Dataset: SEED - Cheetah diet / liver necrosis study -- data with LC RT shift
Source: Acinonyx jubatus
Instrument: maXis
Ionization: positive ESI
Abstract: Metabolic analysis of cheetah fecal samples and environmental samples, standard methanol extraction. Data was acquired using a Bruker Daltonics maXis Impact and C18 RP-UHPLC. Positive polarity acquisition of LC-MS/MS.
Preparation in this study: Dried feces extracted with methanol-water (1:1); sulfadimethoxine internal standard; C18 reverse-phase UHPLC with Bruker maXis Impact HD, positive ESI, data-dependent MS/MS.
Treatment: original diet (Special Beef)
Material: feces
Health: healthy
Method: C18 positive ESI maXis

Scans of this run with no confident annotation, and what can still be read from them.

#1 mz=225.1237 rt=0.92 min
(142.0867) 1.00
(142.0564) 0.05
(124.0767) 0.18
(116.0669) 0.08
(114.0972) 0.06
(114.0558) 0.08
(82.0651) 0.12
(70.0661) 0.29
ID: Best ion formula, uncertain: C11H17N2O3+. Another ion of the same compound would help confirm this. Estimated probability 0.75.
Annotated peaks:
142.0867 = C7H12NO2+ (C4H5NO lost)
124.0767 = C7H10NO+
114.0558 = C5H8NO2+
82.0651 = C5H8N+
70.0661 = C4H8N+

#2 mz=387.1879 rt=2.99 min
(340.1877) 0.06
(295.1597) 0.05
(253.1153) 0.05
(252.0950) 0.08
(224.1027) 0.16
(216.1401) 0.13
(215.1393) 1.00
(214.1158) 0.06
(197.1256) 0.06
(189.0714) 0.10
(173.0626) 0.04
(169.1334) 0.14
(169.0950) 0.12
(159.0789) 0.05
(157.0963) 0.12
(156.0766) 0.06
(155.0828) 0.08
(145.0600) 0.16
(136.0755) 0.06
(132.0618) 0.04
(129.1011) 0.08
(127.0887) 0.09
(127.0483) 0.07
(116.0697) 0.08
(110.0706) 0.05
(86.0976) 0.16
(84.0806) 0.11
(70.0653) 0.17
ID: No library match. No confident formula. Small ions: 169.1334 C9H17N2O+, 156.0766 C6H10N3O2+, 136.0755 C8H10NO+, 84.0806 C5H10N+, 70.0653 C4H8N+. Often a marker: 70.0653 (proline immonium); isomers are possible.

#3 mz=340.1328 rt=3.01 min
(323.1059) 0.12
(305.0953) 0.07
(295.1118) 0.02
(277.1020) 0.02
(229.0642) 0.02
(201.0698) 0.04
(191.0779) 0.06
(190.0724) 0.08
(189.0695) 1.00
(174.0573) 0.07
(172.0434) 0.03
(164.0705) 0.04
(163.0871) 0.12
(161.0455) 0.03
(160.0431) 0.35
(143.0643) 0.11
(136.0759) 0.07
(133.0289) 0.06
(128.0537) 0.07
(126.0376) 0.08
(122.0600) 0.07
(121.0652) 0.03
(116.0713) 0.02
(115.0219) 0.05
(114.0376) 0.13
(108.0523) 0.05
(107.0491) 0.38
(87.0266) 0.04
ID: [M+H]+ of C15H21N3O4S; best candidate, uncertain: CC1(C)SC(CNC(=O)C(N)c2ccc(O)cc2)NC1C(=O)O. Estimated probability 0.63.
Ranked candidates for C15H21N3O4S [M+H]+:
CC1(C)SC(CNC(=O)C(N)c2ccc(O)cc2)NC1C(=O)O 63%
none of these 37%
Annotated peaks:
323.1059 = C15H19N2O4S+ (NH3 lost)
305.0953 = C15H17N2O3S+ (H2O + NH3 lost)
189.0695 = C7H13N2O2S+
163.0871 = C9H11N2O+
160.0431 = C6H10NO2S+
143.0643 = C6H11N2S+
136.0759 = C8H10NO+
133.0289 = C8H5O2+
128.0537 = C6H10NS+
126.0376 = C6H8NS+
122.0600 = C7H8NO+
115.0219 = C5H7OS+
114.0376 = C5H8NS+
107.0491 = C7H7O+

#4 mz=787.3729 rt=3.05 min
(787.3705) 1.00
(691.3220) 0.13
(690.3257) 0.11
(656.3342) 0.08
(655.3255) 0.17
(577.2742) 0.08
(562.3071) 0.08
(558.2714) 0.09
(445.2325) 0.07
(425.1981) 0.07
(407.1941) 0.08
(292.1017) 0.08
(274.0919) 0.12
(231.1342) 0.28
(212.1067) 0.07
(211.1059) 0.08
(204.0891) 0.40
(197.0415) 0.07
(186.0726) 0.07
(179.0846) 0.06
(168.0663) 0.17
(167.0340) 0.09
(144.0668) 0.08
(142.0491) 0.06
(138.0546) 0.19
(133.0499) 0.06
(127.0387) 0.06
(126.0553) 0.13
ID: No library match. No confident formula. Small ions: 138.0546 C7H8NO2+, 133.0499 C5H9O4+, 127.0387 C6H7O3+, 126.0553 C6H8NO2+.

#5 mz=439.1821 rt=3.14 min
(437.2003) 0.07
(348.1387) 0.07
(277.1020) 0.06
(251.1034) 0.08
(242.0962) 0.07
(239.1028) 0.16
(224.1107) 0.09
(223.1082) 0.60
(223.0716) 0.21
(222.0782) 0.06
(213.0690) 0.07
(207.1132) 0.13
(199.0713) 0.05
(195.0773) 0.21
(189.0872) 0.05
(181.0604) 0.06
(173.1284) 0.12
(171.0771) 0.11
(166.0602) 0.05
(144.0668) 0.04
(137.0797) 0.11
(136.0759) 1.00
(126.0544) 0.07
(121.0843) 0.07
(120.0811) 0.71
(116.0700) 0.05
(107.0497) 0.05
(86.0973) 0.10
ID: Best ion formula, uncertain: C19H27N4O8+. Estimated probability 0.69.
Ranked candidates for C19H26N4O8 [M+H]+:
NC(CCC(=O)O)C(=O)NC(CO)C(=O)NC(Cc1ccccc1)C(=O)NCC(=O)O (in silico) 17%
none of these 83%
Annotated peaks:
251.1034 = C12H15N2O4+
242.0962 = C18H12N+
239.1028 = C11H15N2O4+
223.1082 = C11H15N2O3+
223.0716 = C10H11N2O4+
207.1132 = C11H15N2O2+
199.0713 = C8H11N2O4+
195.0773 = C9H11N2O3+
189.0872 = C7H13N2O4+
181.0604 = C8H9N2O3+
173.1284 = C8H17N2O2+
171.0771 = C7H11N2O3+
136.0759 = C8H10NO+
126.0544 = C6H8NO2+
120.0811 = C8H10N+
116.0700 = C5H10NO2+
107.0497 = C7H7O+
86.0973 = C5H12N+

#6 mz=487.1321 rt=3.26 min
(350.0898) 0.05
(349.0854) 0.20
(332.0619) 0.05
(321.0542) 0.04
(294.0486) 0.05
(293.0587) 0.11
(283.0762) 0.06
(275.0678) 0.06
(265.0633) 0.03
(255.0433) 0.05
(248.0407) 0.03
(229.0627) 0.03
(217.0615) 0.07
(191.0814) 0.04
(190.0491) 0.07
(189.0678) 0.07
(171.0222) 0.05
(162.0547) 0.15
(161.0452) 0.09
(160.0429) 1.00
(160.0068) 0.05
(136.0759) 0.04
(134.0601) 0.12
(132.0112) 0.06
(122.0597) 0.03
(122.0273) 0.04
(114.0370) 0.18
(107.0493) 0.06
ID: Best ion formula, uncertain: C19H27N4O7S2+. Estimated probability 0.69.
Annotated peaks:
332.0619 = C13H18NO5S2+
275.0678 = C14H15N2S2+
217.0615 = C11H9N2O3+
190.0491 = C10H8NO3+
162.0547 = C9H8NO2+
160.0429 = C6H10NO2S+
160.0068 = C5H6NO3S+
136.0759 = C8H10NO+
134.0601 = C8H8NO+
132.0112 = C4H6NO2S+
114.0370 = C5H8NS+
107.0493 = C7H7O+

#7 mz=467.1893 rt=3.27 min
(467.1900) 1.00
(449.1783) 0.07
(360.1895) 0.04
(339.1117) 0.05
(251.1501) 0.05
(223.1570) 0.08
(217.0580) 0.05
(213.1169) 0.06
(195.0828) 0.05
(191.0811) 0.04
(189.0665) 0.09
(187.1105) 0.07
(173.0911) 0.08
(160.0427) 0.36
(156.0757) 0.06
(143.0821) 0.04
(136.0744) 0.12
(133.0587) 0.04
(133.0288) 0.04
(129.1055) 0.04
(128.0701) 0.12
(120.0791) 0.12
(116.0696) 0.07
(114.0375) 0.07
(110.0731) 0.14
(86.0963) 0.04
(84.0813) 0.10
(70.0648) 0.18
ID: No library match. No confident formula. Neutral losses: H2O to 449.1783. Small ions: 143.0821 C6H11N2O2+, 86.0963 C5H12N+, 84.0813 C5H10N+, 70.0648 C4H8N+. Often a marker: 84.0813 (lysine or pipecolate immonium), 70.0648 (proline immonium); isomers are possible.

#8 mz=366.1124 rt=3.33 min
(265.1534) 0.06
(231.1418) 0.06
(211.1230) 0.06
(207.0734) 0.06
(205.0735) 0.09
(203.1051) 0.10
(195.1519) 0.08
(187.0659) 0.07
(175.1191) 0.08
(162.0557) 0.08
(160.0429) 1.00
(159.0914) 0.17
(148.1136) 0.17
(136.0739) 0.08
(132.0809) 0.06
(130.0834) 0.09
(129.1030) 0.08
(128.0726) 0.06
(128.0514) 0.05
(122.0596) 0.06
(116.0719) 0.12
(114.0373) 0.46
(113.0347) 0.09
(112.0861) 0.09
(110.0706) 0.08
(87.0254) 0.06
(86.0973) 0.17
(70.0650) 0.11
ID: [M+H]+ of C16H19N3O5S; probably Amoxicillin, CC1(C)SC2C(NC(=O)C(N)c3ccc(O)cc3)C(=O)N2C1C(=O)O or a near isomer. Estimated probability 0.83.
Ranked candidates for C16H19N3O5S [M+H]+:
Amoxicillin, CC1(C)SC2C(NC(=O)C(N)c3ccc(O)cc3)C(=O)N2C1C(=O)O 48%
amoxicillin diketopiperazine, CC1(C)SC(C2NC(=O)C(c3ccc(O)cc3)NC2=O)NC1C(=O)O 19%
CC1(C(=O)O)CSC2C(NC(=O)C(N)c3ccc(O)cc3)C(=O)N2C1 4%
CC1CSC2C(NC(=O)C(N)c3ccc(O)cc3)C(=O)N2C1C(=O)O (in silico) 3%
none of these 26%
Annotated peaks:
211.1230 = C14H15N2+
162.0557 = C9H8NO2+
160.0429 = C6H10NO2S+
159.0914 = C10H11N2+
132.0809 = C9H10N+
129.1030 = C6H13N2O+
122.0596 = C7H8NO+
114.0373 = C5H8NS+
113.0347 = C4H5N2O2+
112.0861 = C5H10N3+
110.0706 = C5H8N3+
87.0254 = C4H7S+
86.0973 = C5H12N+
70.0650 = C4H8N+

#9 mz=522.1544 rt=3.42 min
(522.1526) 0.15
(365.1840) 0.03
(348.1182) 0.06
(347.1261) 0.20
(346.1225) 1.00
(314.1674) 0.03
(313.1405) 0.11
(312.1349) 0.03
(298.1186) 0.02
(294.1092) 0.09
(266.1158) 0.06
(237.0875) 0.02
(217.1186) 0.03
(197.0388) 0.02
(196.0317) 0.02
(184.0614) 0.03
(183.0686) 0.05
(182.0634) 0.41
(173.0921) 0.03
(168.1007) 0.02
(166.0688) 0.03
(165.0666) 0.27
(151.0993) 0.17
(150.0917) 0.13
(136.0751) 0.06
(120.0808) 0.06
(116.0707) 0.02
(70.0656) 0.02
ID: Likely formula C23H27N3O9S ([M+H]+, ion C23H28N3O9S+). Class: Organooxygen compounds. Estimated probability 0.77.
Annotated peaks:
522.1526 = C23H28N3O9S+ (precursor)
346.1225 = C17H20N3O3S+
313.1405 = C14H21N2O6+
294.1092 = C13H16N3O5+
182.0634 = C9H12NOS+
165.0666 = C8H9N2O2+
151.0993 = C9H13NO+•
150.0917 = C9H12NO+
136.0751 = C8H10NO+
120.0808 = C8H10N+

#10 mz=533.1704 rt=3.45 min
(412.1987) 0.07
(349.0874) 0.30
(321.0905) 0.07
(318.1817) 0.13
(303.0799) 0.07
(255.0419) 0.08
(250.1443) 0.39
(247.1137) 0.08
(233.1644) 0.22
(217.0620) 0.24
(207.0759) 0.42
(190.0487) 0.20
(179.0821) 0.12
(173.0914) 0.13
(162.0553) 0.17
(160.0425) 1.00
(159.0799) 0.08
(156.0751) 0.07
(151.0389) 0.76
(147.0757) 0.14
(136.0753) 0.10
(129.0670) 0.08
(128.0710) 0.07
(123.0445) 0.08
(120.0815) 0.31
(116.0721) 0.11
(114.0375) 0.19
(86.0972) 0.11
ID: Likely formula C24H28N4O8S ([M+H]+, ion C24H29N4O8S+). Estimated probability 0.77.
Ranked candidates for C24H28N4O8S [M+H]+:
CC1(C)SC(C(NC(=O)C(N)c2ccc(O)cc2)C(=O)NC(C(=O)O)c2ccc(O)cc2)NC1C(=O)O (in silico) 21%
none of these 79%
Annotated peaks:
349.0874 = C19H15N3O2S+•
318.1817 = C17H24N3O3+
250.1443 = C14H20NO3+
233.1644 = C14H21N2O+
207.0759 = C10H11N2O3+
190.0487 = C8H6N4O2+•
179.0821 = C9H11N2O2+
173.0914 = C7H13N2O3+
162.0553 = C9H8NO2+
160.0425 = C6H10NO2S+
159.0799 = C11H11O+
151.0389 = C8H7O3+
147.0757 = C5H11N2O3+
136.0753 = C8H10NO+
128.0710 = C6H10NO2+
123.0445 = C7H7O2+
120.0815 = C8H10N+
114.0375 = C5H8NS+
86.0972 = C5H12N+

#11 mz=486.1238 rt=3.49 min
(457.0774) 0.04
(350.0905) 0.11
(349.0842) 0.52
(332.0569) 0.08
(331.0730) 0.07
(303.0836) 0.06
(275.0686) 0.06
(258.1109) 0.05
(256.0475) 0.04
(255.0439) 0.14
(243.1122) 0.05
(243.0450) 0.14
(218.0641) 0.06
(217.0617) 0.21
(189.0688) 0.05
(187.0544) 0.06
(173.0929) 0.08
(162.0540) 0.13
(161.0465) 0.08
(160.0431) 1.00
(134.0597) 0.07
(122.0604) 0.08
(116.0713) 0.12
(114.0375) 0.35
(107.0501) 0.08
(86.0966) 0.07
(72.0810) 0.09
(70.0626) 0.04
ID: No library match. No confident formula. Small ions: 134.0597 C8H8NO+, 122.0604 C7H8NO+, 86.0966 C5H12N+, 72.0810 C4H10N+.

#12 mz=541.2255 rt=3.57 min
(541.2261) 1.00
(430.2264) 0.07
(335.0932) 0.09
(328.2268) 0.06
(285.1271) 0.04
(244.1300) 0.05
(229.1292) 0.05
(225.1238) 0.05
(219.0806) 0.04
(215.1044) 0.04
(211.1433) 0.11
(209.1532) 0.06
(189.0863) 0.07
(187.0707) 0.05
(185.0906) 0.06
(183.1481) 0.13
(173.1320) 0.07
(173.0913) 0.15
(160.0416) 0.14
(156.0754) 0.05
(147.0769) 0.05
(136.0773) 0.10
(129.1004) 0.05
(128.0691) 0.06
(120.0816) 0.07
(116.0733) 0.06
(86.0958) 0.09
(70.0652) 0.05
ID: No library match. No confident formula. Small ions: 147.0769 C5H11N2O3+, 70.0652 C4H8N+. Often a marker: 70.0652 (proline immonium); isomers are possible.

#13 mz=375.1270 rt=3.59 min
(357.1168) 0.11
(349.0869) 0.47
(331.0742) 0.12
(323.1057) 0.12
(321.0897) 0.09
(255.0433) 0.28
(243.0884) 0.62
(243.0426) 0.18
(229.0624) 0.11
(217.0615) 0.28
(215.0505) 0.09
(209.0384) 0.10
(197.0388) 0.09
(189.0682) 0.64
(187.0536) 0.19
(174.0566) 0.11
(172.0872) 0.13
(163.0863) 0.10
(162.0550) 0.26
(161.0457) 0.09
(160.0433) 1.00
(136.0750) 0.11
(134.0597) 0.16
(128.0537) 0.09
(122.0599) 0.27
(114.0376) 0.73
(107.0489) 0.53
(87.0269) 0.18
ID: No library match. No confident formula. Neutral losses: H2O to 357.1168. Small ions: 172.0872 C10H10N3+, 163.0863 C9H11N2O+, 134.0597 C8H8NO+, 122.0599 C7H8NO+, 107.0489 C7H7O+.

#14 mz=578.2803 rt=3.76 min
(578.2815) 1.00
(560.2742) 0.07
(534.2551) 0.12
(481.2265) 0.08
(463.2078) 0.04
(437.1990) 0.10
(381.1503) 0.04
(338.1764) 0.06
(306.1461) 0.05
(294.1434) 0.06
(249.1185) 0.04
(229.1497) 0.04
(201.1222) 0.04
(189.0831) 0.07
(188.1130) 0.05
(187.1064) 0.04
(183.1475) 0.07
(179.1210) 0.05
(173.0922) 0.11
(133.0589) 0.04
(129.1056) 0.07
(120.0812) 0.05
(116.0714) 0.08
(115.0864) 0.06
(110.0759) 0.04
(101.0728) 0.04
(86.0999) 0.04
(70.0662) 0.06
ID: Likely formula C27H39N5O9 ([M+H]+, ion C27H40N5O9+). A better scan would help confirm this. Estimated probability 0.84.
Ranked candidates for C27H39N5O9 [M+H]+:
CC(C)CC(NC(=O)C(Cc1ccccc1)NC(=O)C(N)CC(=O)O)C(=O)N1CCCC1C(=O)NC(CO)C(=O)O (in silico) 9%
CCC(C)C(NC(=O)C(Cc1ccccc1)NC(=O)C(N)CC(=O)O)C(=O)N1CCCC1C(=O)NC(CO)C(=O)O (in silico) 6%
none of these 85%
Annotated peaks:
578.2815 = C27H40N5O9+ (precursor)
534.2551 = C25H36N5O8+ (C2H4O lost)
463.2078 = C23H31N2O8+
381.1503 = C12H23N5O9+•
338.1764 = C21H24NO3+
306.1461 = C17H22O5+•
249.1185 = C8H17N4O5+
173.0922 = C7H13N2O3+
120.0812 = C8H10N+
116.0714 = C5H10NO2+
115.0864 = C5H11N2O+

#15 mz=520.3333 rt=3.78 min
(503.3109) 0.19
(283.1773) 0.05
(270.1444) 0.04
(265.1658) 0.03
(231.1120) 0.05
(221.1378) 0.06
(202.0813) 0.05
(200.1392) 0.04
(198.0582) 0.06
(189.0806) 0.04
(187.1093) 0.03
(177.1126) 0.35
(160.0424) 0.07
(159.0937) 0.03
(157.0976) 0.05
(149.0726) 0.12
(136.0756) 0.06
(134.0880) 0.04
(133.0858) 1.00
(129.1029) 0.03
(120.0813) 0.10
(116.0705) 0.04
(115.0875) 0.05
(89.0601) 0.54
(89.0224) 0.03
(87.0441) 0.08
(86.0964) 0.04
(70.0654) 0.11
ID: [M+NH4]+ of C22H46O12; best candidate, uncertain: undecaethylene glycol, OCCOCCOCCOCCOCCOCCOCCOCCOCCOCCOCCO. Class: Organooxygen compounds. Estimated probability 0.67.
Ranked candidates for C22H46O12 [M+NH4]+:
undecaethylene glycol, OCCOCCOCCOCCOCCOCCOCCOCCOCCOCCOCCO 67%
none of these 33%
Annotated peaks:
221.1378 = C10H21O5+
177.1126 = C8H17O4+
133.0858 = C6H13O3+
89.0601 = C4H9O2+
87.0441 = C4H7O2+

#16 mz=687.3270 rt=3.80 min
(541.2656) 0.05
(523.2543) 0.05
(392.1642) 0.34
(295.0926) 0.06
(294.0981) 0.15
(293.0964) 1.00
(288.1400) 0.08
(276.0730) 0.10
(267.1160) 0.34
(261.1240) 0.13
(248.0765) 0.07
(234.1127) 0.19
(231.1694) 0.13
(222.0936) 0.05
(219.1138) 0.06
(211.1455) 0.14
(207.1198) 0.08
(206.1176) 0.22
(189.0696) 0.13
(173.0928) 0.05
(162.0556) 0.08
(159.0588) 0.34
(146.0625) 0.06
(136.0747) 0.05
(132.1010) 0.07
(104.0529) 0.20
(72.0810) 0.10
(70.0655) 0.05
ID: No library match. No confident formula. Small ions: 72.0810 C4H10N+, 70.0655 C4H8N+.

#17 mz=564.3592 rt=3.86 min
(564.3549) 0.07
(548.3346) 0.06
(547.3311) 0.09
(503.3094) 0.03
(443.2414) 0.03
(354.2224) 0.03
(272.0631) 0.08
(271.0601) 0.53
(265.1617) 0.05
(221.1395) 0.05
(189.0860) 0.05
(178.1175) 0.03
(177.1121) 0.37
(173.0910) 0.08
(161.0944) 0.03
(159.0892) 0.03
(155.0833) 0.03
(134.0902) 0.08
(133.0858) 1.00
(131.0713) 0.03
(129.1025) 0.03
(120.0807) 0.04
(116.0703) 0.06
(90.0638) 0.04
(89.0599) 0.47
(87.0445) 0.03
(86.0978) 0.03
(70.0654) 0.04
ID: [M+NH4]+ of C24H50O13, probably dodecaethylene glycol, OCCOCCOCCOCCOCCOCCOCCOCCOCCOCCOCCOCCO. Estimated probability 0.71.
Ranked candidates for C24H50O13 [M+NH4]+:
dodecaethylene glycol, OCCOCCOCCOCCOCCOCCOCCOCCOCCOCCOCCOCCO 71%
none of these 29%
Annotated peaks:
564.3549 = C24H54NO13+ (precursor)
547.3311 = C24H51O13+ (NH3 lost)
221.1395 = C10H21O5+ (piece *CCOCCOCCOCCOCCO)
177.1121 = C8H17O4+ (piece *CCOCCOCCOCCO)
133.0858 = C6H13O3+ (piece *CCOCCOCCO)
89.0599 = C4H9O2+ (piece *CCOCCO)

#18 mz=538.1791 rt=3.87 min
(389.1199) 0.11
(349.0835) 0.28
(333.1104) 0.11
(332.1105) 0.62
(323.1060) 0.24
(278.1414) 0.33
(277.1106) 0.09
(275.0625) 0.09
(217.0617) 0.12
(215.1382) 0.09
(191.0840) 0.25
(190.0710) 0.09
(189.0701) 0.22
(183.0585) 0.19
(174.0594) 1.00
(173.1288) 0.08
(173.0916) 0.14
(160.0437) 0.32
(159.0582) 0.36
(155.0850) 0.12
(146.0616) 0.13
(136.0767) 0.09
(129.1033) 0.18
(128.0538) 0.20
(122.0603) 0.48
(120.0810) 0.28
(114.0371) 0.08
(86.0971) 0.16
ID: Likely formula C23H31N5O6S2 ([M+H]+, ion C23H32N5O6S2+). Estimated probability 0.87.
Ranked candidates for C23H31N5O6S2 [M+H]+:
CC1(C)SC(CNC(=O)C2N3C(=O)C(NC(=O)C(N)c4ccc(O)cc4)C3SC2(C)C)NC1C(=O)O (in silico) 23%
none of these 77%
Annotated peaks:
389.1199 = C16H25N2O5S2+
349.0835 = C20H17N2S2+
333.1104 = C11H19N5O5S+•
323.1060 = C15H19N2O4S+
277.1106 = C12H21O5S+
217.0617 = C11H9N2O3+
183.0585 = C8H11N2OS+
174.0594 = C7H12NO2S+
173.1288 = C8H17N2O2+
173.0916 = C7H13N2O3+
160.0437 = C6H10NO2S+
159.0582 = C6H11N2OS+
155.0850 = C12H11+
136.0767 = C8H10NO+
129.1033 = C6H13N2O+
128.0538 = C6H10NS+
122.0603 = C7H8NO+
120.0810 = C8H10N+
114.0371 = C5H8NS+
86.0971 = C5H12N+

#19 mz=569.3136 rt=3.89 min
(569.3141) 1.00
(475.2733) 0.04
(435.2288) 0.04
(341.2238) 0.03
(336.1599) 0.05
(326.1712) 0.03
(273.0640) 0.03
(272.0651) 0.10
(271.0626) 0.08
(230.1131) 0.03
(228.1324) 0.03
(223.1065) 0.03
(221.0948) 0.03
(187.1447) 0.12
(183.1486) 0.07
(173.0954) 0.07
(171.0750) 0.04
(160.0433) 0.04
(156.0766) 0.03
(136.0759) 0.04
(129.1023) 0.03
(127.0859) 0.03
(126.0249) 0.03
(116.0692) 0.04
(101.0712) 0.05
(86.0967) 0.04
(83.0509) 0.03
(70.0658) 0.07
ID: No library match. No confident formula. Small ions: 156.0766 C6H10N3O2+, 136.0759 C8H10NO+, 129.1023 C6H13N2O+, 101.0712 C4H9N2O+, 86.0967 C5H12N+. Often a marker: 136.0759 (tyrosine immonium), 86.0967 (leucine or isoleucine immonium); isomers are possible.
